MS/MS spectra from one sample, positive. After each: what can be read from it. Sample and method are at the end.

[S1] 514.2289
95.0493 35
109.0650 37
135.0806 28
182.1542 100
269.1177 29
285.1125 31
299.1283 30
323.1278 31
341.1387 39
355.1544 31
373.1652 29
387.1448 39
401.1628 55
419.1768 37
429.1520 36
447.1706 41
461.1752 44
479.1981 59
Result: The ion is C24H36NO11+. A better scan would help confirm this. RT 6.1 min.

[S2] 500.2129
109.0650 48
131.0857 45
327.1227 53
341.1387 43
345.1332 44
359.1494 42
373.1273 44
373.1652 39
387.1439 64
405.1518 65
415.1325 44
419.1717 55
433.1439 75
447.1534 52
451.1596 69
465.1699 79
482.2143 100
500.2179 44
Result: Likely formula C23H30O11 ([M+NH4]+, ion C23H34NO11+). RT 6.2 min.
Peak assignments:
m/z 500.2179 precursor
m/z 451.1596 C22H27O10+ (CH7NO lost)
m/z 419.1717 C22H27O8+ (CH7NO3 lost)
m/z 387.1439 C21H23O7+
m/z 373.1652 C21H25O6+
m/z 359.1494 C20H23O6+
m/z 341.1387 C20H21O5+
m/z 131.0857 C10H11+
m/z 109.0650 C7H9O+

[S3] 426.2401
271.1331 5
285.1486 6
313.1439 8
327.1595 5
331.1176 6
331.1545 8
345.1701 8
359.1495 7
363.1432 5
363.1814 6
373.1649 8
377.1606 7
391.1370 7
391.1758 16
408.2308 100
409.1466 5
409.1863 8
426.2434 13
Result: Mass differences fit H2O to 408.2308. Formula candidates: C22H37NO5P+ (47% of fragment height). Top candidate: [M+H]+ of C22H36NO5P. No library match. RT 6.3 min.

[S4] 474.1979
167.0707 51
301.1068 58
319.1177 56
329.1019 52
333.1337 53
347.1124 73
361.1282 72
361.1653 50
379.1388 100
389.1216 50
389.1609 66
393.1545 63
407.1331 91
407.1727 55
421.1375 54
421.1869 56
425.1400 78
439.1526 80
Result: Tentative composition C21H32NO11+. RT 6.0 min.
Peak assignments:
m/z 407.1331 C20H23O9+ (CH9NO2 lost)
m/z 393.1545 C20H25O8+ (CH7NO3 lost)
m/z 379.1388 C19H23O8+ (C2H9NO3 lost)
m/z 361.1653 C20H25O6+
m/z 361.1282 C19H21O7+
m/z 347.1124 C18H19O7+
m/z 333.1337 C18H21O6+
m/z 329.1019 C18H17O6+
m/z 167.0707 C9H11O3+

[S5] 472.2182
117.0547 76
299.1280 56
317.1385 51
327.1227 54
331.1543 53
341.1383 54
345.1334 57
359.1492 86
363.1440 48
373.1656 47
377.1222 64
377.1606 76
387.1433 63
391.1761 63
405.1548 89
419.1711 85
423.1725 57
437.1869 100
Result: Likely formula C22H30O10 ([M+NH4]+, ion C22H34NO10+). RT 6.0 min.
Peak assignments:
m/z 419.1711 C22H27O8+ (2 H2O + NH3 lost)
m/z 405.1548 C21H25O8+ (CH9NO2 lost)
m/z 391.1761 C21H27O7+ (CH7NO3 lost)
m/z 387.1433 C21H23O7+ (CH11NO3 lost)
m/z 377.1606 C20H25O7+ (C2H9NO3 lost)
m/z 373.1656 C21H25O6+ (CH9NO4 lost)
m/z 363.1440 C19H23O7+
m/z 359.1492 C20H23O6+
m/z 345.1334 C19H21O6+
m/z 341.1383 C20H21O5+
m/z 331.1543 C19H23O5+
m/z 327.1227 C19H19O5+
m/z 117.0547 C5H9O3+

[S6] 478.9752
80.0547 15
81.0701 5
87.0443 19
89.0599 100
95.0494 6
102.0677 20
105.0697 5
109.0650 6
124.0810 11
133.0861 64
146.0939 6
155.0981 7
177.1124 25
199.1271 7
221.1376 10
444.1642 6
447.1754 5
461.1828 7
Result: Low-mass fragments fit 133.0861 C6H13O3+, 109.0650 C7H9O+, 95.0494 C6H7O+, 89.0599 C4H9O2+, 87.0443 C4H7O2+, 81.0701 C6H9+. Commonly read as 133.0861 (polyethylene glycol unit), 89.0599 (polyethylene glycol unit), though other structures fit. No formula scored well. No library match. RT 5.9 min.

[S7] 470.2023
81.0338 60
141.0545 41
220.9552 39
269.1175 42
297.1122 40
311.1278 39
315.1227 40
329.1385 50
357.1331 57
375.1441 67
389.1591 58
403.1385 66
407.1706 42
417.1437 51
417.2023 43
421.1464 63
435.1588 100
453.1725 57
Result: Likely formula C22H28O10 ([M+NH4]+, ion C22H32NO10+). RT 6.1 min.
Peak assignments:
m/z 407.1706 C21H27O8+ (CH5NO2 lost)
m/z 403.1385 C21H23O8+ (CH9NO2 lost)
m/z 389.1591 C21H25O7+ (CH7NO3 lost)
m/z 375.1441 C20H23O7+ (C2H9NO3 lost)
m/z 357.1331 C20H21O6+
m/z 329.1385 C19H21O5+
m/z 311.1278 C19H19O4+
m/z 141.0545 C7H9O3+
m/z 81.0338 C5H5O+

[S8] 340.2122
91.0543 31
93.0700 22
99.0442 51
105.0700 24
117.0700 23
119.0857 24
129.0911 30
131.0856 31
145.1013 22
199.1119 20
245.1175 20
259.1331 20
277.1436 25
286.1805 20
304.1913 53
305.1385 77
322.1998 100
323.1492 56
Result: The ion is C18H30NO5+. RT 6.1 min.
Peak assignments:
m/z 304.1913 C18H26NO3+ (2 H2O lost)
m/z 286.1805 C18H24NO2+ (3 H2O lost)
m/z 277.1436 C16H21O4+ (C2H9NO lost)
m/z 259.1331 C16H19O3+ (C2H11NO2 lost)
m/z 245.1175 C15H17O3+ (C3H13NO2 lost)
m/z 145.1013 C11H13+
m/z 131.0856 C10H11+
m/z 129.0911 C7H13O2+
m/z 119.0857 C9H11+
m/z 117.0700 C9H9+
m/z 105.0700 C8H9+
m/z 99.0442 C5H7O2+
m/z 93.0700 C7H9+
m/z 91.0543 C7H7+

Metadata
Source given for the study: Ocean Environmental Samples
MS platform: Q Exactive
Study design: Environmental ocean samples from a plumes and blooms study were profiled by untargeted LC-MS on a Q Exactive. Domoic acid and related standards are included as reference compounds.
Method: Q Exactive LC-MS
Data set: 220420 PlumesBlooms EnvMetabOrbi
Repository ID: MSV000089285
